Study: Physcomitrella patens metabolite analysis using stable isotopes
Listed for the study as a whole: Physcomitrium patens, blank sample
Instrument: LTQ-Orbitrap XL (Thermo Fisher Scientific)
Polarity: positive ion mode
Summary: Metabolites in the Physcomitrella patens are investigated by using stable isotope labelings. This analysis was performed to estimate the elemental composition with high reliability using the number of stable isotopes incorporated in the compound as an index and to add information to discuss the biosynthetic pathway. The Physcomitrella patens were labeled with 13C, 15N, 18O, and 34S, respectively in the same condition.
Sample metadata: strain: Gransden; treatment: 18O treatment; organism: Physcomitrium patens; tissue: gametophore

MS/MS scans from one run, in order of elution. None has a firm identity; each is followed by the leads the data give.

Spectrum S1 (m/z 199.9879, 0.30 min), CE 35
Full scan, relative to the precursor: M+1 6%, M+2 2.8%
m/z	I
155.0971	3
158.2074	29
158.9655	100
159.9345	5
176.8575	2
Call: Likely inorganic or metal-containing ion.

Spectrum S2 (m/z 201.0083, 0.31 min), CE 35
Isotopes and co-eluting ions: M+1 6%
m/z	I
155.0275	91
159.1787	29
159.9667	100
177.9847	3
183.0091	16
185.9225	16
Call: Likely inorganic or metal-containing ion. This scan alone may not settle the call.

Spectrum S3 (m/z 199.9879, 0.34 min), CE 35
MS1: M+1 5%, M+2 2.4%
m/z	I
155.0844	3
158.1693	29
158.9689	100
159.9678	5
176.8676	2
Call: Likely inorganic or metal-containing ion.

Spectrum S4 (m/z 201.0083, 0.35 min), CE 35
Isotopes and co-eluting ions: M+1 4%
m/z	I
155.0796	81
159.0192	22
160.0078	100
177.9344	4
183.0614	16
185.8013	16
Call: Likely inorganic or metal-containing ion. This scan alone may not settle the call.

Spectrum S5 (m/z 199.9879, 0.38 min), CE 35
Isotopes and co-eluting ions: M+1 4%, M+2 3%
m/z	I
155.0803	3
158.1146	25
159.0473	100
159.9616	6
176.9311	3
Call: Likely inorganic or metal-containing ion. This scan alone may not settle the call.

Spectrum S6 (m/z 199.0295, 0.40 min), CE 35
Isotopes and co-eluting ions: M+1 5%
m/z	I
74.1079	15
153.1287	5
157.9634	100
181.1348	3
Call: Likely inorganic or metal-containing ion. This scan alone may not settle the call.

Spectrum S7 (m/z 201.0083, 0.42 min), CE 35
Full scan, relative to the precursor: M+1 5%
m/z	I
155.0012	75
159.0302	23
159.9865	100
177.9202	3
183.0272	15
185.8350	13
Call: Likely inorganic or metal-containing ion. This scan alone may not settle the call.

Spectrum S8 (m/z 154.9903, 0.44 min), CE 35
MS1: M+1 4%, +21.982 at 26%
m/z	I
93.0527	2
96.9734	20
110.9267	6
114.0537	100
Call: Likely inorganic or metal-containing ion. This scan alone may not settle the call.

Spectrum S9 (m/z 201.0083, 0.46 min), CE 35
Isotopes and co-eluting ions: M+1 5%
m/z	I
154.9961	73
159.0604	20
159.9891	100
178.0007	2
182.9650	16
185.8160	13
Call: Likely inorganic or metal-containing ion. This scan alone may not settle the call.

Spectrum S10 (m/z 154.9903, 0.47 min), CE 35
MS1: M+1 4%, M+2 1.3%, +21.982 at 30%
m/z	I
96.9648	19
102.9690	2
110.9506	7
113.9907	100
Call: Likely inorganic or metal-containing ion. This scan alone may not settle the call.

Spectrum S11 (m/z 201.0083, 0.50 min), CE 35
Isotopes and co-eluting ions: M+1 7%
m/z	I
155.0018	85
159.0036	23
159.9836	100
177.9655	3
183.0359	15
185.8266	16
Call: Likely inorganic or metal-containing ion. This scan alone may not settle the call.

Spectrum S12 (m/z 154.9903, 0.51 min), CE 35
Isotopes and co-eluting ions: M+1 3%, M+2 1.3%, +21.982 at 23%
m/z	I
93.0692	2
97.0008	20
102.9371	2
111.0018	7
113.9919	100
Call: Likely inorganic or metal-containing ion. This scan alone may not settle the call.

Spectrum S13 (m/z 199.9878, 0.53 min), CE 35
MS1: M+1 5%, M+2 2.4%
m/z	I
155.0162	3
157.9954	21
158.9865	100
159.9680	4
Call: Likely inorganic or metal-containing ion.

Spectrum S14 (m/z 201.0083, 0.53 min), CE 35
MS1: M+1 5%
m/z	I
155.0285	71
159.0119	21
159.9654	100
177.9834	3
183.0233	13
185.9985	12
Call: Likely inorganic or metal-containing ion. This scan alone may not settle the call.

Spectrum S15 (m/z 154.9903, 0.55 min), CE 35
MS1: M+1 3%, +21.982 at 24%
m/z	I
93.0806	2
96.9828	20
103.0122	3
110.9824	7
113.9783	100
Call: Likely inorganic or metal-containing ion.

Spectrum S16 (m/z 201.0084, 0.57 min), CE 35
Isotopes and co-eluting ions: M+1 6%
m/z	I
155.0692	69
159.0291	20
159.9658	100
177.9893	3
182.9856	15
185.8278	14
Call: Likely inorganic or metal-containing ion.

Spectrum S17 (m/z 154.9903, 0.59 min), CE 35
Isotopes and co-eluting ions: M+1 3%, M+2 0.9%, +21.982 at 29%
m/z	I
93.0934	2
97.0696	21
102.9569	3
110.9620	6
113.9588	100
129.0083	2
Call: Likely inorganic or metal-containing ion. This scan alone may not settle the call.

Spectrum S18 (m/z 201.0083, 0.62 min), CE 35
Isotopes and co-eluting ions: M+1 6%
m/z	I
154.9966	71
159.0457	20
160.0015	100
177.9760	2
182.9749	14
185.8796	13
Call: Likely inorganic or metal-containing ion. This scan alone may not settle the call.

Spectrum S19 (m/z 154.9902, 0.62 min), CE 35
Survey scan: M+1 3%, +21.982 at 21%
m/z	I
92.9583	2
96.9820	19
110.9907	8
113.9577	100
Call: Likely inorganic or metal-containing ion.

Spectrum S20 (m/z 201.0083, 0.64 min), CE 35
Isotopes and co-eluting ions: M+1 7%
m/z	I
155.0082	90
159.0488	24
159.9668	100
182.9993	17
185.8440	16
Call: Likely inorganic or metal-containing ion. This scan alone may not settle the call.

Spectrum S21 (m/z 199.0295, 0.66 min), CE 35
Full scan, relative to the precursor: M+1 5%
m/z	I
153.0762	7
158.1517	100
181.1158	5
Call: Likely inorganic or metal-containing ion. This scan alone may not settle the call.

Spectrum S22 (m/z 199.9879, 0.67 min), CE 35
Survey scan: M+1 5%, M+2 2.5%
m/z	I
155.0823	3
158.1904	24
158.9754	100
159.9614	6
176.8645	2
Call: Likely inorganic or metal-containing ion.
